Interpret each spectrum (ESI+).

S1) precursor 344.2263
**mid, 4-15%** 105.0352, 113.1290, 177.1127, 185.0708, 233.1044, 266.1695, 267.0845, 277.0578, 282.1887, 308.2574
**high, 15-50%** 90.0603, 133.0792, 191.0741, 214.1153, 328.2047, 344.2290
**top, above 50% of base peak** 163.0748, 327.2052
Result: Best ion formula, uncertain: C14H34NO8+. This scan alone may not settle the call. Much of the strong signal is not assigned to this ion. Retention time: 133 s.

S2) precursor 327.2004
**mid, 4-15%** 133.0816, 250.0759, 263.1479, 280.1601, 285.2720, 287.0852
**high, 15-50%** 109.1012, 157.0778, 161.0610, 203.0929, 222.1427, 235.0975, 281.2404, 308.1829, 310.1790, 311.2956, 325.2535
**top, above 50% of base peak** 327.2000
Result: Best ion formula, uncertain: C14H31O8+. This scan alone may not settle the call. Retention time: 133 s.

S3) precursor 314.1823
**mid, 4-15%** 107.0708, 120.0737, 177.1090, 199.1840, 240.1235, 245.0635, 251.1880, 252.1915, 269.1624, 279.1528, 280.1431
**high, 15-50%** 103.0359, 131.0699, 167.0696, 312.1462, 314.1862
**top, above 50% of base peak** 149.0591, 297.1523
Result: Likely formula C12H24O8 ([M+NH4]+, ion C12H28NO8+). This scan alone may not settle the call. Retention time: 128 s.
Peaks:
  297.1523 C12H25O8+
  167.0696 C9H11O3+
  149.0591 C9H9O2+
  131.0699 C6H11O3+
  107.0708 C4H11O3+

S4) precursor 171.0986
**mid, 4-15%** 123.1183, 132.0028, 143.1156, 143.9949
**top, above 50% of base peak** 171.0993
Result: Best ion formula, uncertain: C7H16NaO3+. This scan alone may not settle the call. Retention time: 132 s.

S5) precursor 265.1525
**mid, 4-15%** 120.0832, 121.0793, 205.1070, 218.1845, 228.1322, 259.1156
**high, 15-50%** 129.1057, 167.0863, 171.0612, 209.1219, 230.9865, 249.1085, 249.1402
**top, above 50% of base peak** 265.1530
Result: Best ion formula, uncertain: C14H21N2O3+. This scan alone may not settle the call. Much of the strong signal is not assigned to this ion. Retention time: 130 s.

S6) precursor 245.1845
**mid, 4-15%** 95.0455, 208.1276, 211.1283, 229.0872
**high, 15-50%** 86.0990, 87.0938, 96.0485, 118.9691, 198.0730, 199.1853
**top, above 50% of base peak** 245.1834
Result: Composition C12H25N2O3+; not identified further. This scan alone may not settle the call. Retention time: 131 s.

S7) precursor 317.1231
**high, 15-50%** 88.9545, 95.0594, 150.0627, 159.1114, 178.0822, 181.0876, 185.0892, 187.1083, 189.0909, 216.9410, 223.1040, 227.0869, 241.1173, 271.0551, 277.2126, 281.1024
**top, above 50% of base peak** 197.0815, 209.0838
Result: Composition C14H21O8+; not identified further. This scan alone may not settle the call. Much of the strong signal is not assigned to this ion. Retention time: 132 s.

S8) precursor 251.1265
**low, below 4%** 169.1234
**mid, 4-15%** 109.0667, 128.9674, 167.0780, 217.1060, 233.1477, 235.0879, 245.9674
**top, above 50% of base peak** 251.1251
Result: Best ion formula, uncertain: C12H20NaO4+. This scan alone may not settle the call. Retention time: 129 s.

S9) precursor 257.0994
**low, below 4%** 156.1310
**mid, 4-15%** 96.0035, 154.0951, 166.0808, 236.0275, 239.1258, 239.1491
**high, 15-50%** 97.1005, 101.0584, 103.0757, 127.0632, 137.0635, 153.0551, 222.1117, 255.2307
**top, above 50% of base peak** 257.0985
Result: Best ion formula, uncertain: C10H18NaO6+. This ion alone may not settle the call. Retention time: 133 s.

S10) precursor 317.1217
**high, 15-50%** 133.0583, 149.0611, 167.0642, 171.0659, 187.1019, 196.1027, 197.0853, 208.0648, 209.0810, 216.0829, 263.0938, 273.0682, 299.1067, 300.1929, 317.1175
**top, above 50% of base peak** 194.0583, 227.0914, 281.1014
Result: Best ion formula, uncertain: C14H21O8+. This scan alone may not settle the call. Retention time: 134 s.

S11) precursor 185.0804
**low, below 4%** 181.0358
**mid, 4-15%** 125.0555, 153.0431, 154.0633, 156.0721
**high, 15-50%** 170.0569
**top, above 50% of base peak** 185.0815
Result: [M+H]+ of C9H12O4; best candidate, uncertain: 3,4,5-Trimethoxyphenol, COc1cc(O)cc(OC)c1OC. Likely class: Phenols. Retention time: 132 s.
Ranked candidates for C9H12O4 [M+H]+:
  52% 3,4,5-Trimethoxyphenol, COc1cc(O)cc(OC)c1OC
  7% ubiquinol-0, COc1c(O)cc(C)c(O)c1OC
  7% 2,3,4-trimethoxyphenol, COc1ccc(O)c(OC)c1OC
  4% 2,4,5-trimethoxyphenol, COc1cc(OC)c(OC)cc1O
  3% 2,3,5-trimethoxyphenol, COc1cc(O)c(OC)c(OC)c1
  27% other

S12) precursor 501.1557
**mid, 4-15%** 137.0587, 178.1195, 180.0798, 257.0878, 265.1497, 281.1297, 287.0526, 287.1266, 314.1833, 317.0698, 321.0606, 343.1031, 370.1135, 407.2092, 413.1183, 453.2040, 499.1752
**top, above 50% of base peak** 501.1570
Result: Best ion formula, uncertain: C20H30NaO13+. This scan alone may not settle the call. Retention time: 129 s.

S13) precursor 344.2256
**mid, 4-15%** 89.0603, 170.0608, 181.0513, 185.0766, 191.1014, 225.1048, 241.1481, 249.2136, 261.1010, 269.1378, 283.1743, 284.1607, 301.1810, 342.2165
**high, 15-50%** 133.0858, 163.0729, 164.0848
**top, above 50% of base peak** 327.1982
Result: [M+NH4]+ of C14H30O8; best candidate, uncertain: heptaethylene glycol, OCCOCCOCCOCCOCCOCCOCCO. This scan alone may not settle the call. Retention time: 132 s.
Ranked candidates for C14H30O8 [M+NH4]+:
  57% heptaethylene glycol, OCCOCCOCCOCCOCCOCCOCCO
  43% other
Peaks:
  327.1982 C14H31O8+
  283.1743 C12H27O7+
  133.0858 C6H13O3+
  89.0603 C4H9O2+

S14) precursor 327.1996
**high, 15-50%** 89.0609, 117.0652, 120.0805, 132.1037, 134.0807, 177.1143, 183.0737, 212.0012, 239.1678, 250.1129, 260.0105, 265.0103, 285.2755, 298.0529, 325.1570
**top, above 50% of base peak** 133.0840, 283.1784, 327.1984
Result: Fragments with one fitting formula: 134.0807 C5H12NO3+, 120.0805 C8H10N+, 117.0652 C4H9N2O2+. Possible markers: 120.0805 (phenylalanine immonium). Retention time: 131 s.

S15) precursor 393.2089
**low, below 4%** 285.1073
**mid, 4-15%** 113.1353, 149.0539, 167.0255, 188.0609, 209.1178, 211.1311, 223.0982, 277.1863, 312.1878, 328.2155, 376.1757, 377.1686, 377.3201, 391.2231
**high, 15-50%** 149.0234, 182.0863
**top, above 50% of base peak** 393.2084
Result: Composition C16H34NaO9+; not identified further. This ion alone may not settle the call. Retention time: 128 s.

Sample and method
Organism: Homo sapiens
Mass spectrometer: maXis
Preparation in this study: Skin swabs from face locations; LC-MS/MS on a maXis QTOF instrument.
Treatment: Colgate facial cleanser
Material: facial skin swab
Time: day 1, 24 hours after first use
Study: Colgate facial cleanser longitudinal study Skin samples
Tags: Facial cleanser, skin, temporal
Repository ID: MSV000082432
